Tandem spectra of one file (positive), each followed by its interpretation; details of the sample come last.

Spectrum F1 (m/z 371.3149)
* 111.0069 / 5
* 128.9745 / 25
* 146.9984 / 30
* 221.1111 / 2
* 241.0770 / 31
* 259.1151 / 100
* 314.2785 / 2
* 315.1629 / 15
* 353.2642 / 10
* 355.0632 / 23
Ion formula C22H43O4+; adduct and structure open. A better scan would help confirm this. Some main peaks are unassigned, so the spectrum may be mixed. tR 29.7 min.

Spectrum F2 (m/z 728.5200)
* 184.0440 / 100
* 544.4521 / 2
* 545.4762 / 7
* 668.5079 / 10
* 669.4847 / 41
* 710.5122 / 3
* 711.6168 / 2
Ranked ion formulas (unconfirmed): C40H75NO8P+ (94% of fragment height). If right, neutral C40H74NO8P, [M+H]+. tR 33.2 min.

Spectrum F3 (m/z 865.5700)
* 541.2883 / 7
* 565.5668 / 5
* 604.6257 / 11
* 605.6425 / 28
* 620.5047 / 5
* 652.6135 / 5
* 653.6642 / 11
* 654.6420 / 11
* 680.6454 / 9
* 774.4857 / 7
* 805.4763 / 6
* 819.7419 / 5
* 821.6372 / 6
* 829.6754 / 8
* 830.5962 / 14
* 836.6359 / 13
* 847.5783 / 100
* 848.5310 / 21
Tentative composition C45H84O13P+. What was isolated is the M+2 isotope of that ion. tR 26.2 min.

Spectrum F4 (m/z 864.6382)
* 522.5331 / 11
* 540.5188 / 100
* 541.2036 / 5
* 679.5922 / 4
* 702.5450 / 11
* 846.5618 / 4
Ion formula C46H90NO13+; adduct and structure open. A better scan would help confirm this. tR 35.2 min.

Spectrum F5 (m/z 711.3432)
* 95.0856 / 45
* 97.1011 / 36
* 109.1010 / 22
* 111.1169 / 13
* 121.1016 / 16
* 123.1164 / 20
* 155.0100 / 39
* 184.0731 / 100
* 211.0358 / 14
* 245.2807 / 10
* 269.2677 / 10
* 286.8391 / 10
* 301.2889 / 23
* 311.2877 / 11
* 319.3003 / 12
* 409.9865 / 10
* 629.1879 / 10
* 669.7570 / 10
Fragments with one fitting formula: 123.1164 C9H15+, 121.1016 C9H13+, 111.1169 C8H15+, 109.1010 C8H13+, 97.1011 C7H13+, 95.0856 C7H11+. Ranked ion formulas (unconfirmed): C43H52O7P+ (71% of fragment height). tR 32.3 min.

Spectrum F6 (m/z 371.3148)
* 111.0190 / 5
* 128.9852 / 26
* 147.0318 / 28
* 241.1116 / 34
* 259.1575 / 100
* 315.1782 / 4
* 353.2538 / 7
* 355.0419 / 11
Ion formula C22H43O4+; adduct and structure open. A better scan would help confirm this. Some main peaks are unassigned, so the spectrum may be mixed. tR 27.4 min.

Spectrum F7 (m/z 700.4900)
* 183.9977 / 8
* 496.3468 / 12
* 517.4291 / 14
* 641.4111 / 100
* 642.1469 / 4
Ion formula C36H72NNaO8P+; adduct and structure open. A better scan would help confirm this. tR 32.2 min.

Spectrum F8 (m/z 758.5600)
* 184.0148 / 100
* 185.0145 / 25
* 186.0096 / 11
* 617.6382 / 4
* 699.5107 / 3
Ranked ion formulas (unconfirmed): C42H82NO6P2+ (86% of fragment height). tR 35.1 min.

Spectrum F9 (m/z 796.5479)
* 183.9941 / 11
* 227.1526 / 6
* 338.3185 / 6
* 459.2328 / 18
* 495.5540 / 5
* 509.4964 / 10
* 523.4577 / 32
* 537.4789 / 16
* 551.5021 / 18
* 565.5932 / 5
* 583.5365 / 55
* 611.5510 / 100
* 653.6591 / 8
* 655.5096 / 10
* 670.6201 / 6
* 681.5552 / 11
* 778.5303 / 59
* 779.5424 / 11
A weak lead: PC 36:5;O, C44H78NO9P, [M+H]+. A better scan would help confirm this. tR 27.2 min.
Peaks:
509.4964: C36H63N+•
551.5021: C35H67O4+
611.5510: C38H76O3P+
681.5552: C41H78O5P+
779.5424: C44H78NO8P+•

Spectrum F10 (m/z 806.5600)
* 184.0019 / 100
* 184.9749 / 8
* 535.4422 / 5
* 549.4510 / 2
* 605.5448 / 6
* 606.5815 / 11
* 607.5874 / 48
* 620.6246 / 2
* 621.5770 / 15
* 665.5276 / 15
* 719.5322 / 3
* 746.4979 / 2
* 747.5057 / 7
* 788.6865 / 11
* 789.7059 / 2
Tentative composition C46H79NO8P+. What was isolated is the M+2 isotope of that ion. tR 33.8 min.

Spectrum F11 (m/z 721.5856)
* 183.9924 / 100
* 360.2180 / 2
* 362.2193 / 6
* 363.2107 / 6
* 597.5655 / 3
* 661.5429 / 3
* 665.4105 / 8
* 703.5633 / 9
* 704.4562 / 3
Ranked ion formulas (unconfirmed): C39H82N2O7P+ (66% of fragment height). tR 34.4 min.

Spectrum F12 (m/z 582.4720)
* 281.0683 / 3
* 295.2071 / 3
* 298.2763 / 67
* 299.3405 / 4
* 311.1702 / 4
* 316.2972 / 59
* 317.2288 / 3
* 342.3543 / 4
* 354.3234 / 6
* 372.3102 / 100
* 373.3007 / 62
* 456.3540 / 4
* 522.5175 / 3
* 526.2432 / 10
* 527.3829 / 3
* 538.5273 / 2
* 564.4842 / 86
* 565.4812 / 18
Tentative composition C34H64NO6+. tR 29.7 min.

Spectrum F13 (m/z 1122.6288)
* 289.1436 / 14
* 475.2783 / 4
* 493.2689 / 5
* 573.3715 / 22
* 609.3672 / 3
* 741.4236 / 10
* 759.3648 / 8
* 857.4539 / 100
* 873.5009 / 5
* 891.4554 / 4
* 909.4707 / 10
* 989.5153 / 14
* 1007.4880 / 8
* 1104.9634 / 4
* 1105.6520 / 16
Tentative composition C53H88N9O17+. tR 27.4 min.
Peaks:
909.4707: C44H69N4O16+
989.5153: C47H73N8O15+
1007.4880: C46H71N8O17+

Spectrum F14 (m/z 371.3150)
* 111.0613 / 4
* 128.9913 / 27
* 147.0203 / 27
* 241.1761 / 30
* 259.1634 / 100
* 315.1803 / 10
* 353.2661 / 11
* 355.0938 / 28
Ion formula C22H43O4+; adduct and structure open. A better scan would help confirm this. Some main peaks are unassigned, so the spectrum may be mixed. tR 31.4 min.

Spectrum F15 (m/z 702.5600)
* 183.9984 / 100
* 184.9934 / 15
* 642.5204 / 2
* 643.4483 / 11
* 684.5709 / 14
Tentative composition C39H78N2O6P+. What was isolated is the M+1 isotope of that ion. tR 32.5 min.

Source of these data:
Organism or sample type: Homo sapiens
MS platform: LTQ Orbitrap Velos
Preparation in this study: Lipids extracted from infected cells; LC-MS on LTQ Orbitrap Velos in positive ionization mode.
This injection: dose: MOI 5; material: cells; time: 48 h post-infection; strain: 2B4; treatment: icSARS-CoV delta ORF6 mutant infection; method: lipidomics, positive ionization, LTQ Orbitrap Velos
Study: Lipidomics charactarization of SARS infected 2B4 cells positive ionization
